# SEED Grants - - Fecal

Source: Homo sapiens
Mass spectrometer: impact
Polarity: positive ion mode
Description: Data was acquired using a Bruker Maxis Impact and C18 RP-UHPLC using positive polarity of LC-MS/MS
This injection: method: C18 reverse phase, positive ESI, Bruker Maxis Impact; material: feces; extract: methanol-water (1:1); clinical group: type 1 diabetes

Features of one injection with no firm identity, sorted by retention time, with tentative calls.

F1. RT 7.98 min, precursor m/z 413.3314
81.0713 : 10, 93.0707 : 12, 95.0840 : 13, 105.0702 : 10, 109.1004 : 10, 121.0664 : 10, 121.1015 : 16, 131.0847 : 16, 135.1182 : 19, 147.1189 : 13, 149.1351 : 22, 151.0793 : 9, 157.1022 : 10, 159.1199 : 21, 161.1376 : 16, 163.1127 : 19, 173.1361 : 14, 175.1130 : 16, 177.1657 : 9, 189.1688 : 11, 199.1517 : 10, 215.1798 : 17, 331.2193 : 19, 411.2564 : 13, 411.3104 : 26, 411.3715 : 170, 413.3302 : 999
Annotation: By mass alone: 135.1182 C10H15+, 93.0707 C7H9+, 81.0713 C6H9+. No confident formula. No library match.

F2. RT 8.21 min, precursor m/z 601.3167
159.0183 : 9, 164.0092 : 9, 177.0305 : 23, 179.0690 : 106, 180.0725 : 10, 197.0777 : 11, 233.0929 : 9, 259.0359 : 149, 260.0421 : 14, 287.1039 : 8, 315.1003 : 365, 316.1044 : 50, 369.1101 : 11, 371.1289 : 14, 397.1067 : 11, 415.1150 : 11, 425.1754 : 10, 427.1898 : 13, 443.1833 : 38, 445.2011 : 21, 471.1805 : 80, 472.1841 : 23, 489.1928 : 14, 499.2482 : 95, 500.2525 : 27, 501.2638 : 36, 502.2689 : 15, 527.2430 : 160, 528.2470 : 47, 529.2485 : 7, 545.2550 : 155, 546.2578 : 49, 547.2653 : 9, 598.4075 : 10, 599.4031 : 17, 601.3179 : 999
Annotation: Ion C28H51NaO10P+, likely [M+Na]+ of C28H51O10P; structure open. A better scan would help confirm this. (p = 0.77).
Assigned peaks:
443.1833 C19H33NaO8P+
471.1805 C20H33NaO9P+
527.2430 C24H41NaO9P+ (loss of C4H10O)
545.2550 C24H43NaO10P+ (loss of C4H8)
601.3179 C28H51NaO10P+ precursor

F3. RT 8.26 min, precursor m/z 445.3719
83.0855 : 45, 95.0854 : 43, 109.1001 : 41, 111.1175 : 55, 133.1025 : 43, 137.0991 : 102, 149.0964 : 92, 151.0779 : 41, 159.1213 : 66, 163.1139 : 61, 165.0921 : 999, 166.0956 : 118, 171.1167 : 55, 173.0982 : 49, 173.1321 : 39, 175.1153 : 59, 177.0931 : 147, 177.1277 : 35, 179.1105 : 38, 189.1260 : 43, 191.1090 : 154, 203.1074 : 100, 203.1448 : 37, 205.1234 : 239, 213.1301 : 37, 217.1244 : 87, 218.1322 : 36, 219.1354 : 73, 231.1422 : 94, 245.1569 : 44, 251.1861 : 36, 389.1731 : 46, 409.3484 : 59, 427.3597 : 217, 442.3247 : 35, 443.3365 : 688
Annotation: Ion C29H49O3+, likely [M+H]+ of C29H48O3; structure open. Likely class: Prenol lipids. A better scan would help confirm this. (p = 0.79).
Ranked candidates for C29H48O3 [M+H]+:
0.07 Cc1c(C)c2c(c(C)c1O)CCC(C)(CCCC(C)CCCC(C)CCCC(C)C=O)O2 (in silico)
0.04 Cc1c(C)c2c(c(C)c1O)CC(=O)C(C)(CCCC(C)CCCC(C)CCCC(C)C)O2
0.03 Cc1c(C)c2c(c(C)c1O)CCC(C)(CCCC(C)CCCC(C)CCCC1(C)CO1)O2 (in silico)
0.86 something else
Assigned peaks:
83.0855 C6H11+
95.0854 C7H11+
109.1001 C8H13+
111.1175 C8H15+
133.1025 C10H13+
149.0964 C10H13O+
163.1139 C11H15O+
165.0921 C10H13O2+
171.1167 C13H15+
173.0982 C12H13O+
177.0931 C11H13O2+
189.1260 C13H17O+
191.1090 C12H15O2+
203.1074 C13H15O2+
205.1234 C13H17O2+
217.1244 C14H17O2+
245.1569 C16H21O2+
409.3484 C29H45O+ (loss of 2 H2O)
427.3597 C29H47O2+ (loss of H2O)

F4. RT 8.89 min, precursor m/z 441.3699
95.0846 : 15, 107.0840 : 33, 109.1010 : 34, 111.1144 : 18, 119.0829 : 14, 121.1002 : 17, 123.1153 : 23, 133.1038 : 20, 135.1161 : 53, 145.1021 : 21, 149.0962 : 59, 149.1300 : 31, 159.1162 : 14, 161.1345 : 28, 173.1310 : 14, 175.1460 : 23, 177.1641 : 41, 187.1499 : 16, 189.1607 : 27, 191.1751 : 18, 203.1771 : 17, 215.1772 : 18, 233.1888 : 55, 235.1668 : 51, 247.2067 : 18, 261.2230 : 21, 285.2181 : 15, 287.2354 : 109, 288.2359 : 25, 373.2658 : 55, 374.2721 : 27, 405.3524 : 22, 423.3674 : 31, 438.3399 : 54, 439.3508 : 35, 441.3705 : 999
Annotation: [M+H]+ of C30H48O2; a weak lead is 11-oxo-alpha-amyrin, CC1CCC2(C)CCC3(C)C(=CC(=O)C4C5(C)CCC(O)C(C)(C)C5CCC43C)C2C1C or something close to it. Likely class: Prenol lipids. (p = 0.64).
Ranked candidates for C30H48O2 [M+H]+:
0.17 11-oxo-alpha-amyrin, CC1CCC2(C)CCC3(C)C(=CC(=O)C4C5(C)CCC(O)C(C)(C)C5CCC43C)C2C1C
0.11 11-oxo-beta-amyrin, CC1(C)CCC2(C)CCC3(C)C(=CC(=O)C4C5(C)CCC(O)C(C)(C)C5CCC43C)C2C1
0.72 something else
Assigned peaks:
95.0846 C7H11+
107.0840 C8H11+
109.1010 C8H13+
121.1002 C9H13+
123.1153 C9H15+
135.1161 C10H15+
145.1021 C11H13+
149.0962 C10H13O+
159.1162 C12H15+
161.1345 C12H17+
173.1310 C13H17+
177.1641 C13H21+
187.1499 C14H19+
233.1888 C16H25O+
247.2067 C17H27O+
261.2230 C18H29O+
287.2354 C20H31O+
405.3524 C30H45+ (loss of 2 H2O)
423.3674 C30H47O+ (loss of H2O)
441.3705 C30H49O2+ precursor

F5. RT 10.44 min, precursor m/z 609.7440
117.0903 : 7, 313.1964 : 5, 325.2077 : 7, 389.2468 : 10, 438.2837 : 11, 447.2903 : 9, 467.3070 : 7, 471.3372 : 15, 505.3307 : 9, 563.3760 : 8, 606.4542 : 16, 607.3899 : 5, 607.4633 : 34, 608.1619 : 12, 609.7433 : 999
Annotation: Likely inorganic or metal-containing ion. A better scan would help confirm this. (p = 0.59)

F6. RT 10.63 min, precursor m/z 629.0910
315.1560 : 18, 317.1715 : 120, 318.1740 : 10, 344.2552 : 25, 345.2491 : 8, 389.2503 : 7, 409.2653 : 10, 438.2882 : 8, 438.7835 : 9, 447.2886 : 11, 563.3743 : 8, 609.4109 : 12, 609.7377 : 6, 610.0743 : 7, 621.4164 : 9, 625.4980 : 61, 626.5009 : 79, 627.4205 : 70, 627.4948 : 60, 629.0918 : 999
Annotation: Likely inorganic or metal-containing ion. A better scan would help confirm this. (p = 0.52)

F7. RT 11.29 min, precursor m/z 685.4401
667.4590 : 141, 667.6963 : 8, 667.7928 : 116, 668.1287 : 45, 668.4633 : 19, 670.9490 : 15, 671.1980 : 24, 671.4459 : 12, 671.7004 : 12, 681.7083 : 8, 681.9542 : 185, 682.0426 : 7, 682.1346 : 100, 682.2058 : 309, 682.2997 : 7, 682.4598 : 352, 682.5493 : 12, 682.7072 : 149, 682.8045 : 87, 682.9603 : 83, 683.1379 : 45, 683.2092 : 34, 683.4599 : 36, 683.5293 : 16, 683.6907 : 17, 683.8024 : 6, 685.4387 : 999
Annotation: Ion formula probably C42H63NaO4P+. This ion alone may not settle the call. Some main peaks are unassigned, so the spectrum may be mixed.

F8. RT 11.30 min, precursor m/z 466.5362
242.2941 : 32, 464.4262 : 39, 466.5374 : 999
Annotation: Likely inorganic or metal-containing ion. A better scan would help confirm this. (p = 0.76)

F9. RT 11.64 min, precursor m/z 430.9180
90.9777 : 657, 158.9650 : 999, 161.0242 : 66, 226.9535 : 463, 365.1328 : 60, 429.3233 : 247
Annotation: Reads as salt cluster ion (C6H6O12Na7+). (p = 0.84)

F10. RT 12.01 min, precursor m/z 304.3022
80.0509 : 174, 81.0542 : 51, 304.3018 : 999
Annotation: [M]+ of C21H38N; a weak lead is Cetylpyridinium, CCCCCCCCCCCCCCCC[n+]1ccccc1 or something close to it. (p = 0.68).
Ranked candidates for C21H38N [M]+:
0.68 Cetylpyridinium, CCCCCCCCCCCCCCCC[n+]1ccccc1
0.32 something else
Assigned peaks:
80.0509 C5H6N+
304.3018 C21H38N+ precursor

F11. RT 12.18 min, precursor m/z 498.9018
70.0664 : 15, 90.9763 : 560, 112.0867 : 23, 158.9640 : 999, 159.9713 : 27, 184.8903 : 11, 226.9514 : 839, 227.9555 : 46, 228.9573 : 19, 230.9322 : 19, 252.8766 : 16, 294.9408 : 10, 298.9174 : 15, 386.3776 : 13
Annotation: Reads as salt cluster ion (C7H3O10F6Na6+). (p = 0.96)

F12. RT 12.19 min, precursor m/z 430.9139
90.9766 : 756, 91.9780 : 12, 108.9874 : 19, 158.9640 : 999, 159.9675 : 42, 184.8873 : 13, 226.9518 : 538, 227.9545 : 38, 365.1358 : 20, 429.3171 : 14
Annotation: Likely inorganic or metal-containing ion. (p = 0.80)

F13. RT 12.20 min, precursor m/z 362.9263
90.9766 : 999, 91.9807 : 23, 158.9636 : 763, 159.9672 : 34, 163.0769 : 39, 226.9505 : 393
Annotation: Reads as salt cluster ion (C5H5O10Na6+). (p = 0.94)

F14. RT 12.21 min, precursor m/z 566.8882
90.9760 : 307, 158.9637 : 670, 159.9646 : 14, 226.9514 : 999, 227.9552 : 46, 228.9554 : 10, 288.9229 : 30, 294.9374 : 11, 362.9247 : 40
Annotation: Likely inorganic or metal-containing ion. (p = 0.80)

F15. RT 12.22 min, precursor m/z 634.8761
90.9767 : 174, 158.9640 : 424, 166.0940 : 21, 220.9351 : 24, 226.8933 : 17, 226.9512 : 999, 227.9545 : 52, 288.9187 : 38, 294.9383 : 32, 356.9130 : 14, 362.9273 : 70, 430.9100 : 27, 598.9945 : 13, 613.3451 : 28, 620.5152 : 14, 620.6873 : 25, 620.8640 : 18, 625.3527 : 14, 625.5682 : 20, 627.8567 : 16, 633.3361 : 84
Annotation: Likely inorganic or metal-containing ion. (p = 0.80)

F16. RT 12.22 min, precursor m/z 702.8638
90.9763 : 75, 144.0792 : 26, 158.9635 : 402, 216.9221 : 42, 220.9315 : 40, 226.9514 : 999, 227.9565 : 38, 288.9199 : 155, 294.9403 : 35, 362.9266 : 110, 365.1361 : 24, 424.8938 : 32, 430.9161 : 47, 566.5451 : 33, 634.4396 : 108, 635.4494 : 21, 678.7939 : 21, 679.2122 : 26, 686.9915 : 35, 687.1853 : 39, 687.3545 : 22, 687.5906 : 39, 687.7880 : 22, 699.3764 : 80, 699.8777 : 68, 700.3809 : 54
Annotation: Reads as salt cluster ion (C7H14O21P2Na9+). (p = 0.82)
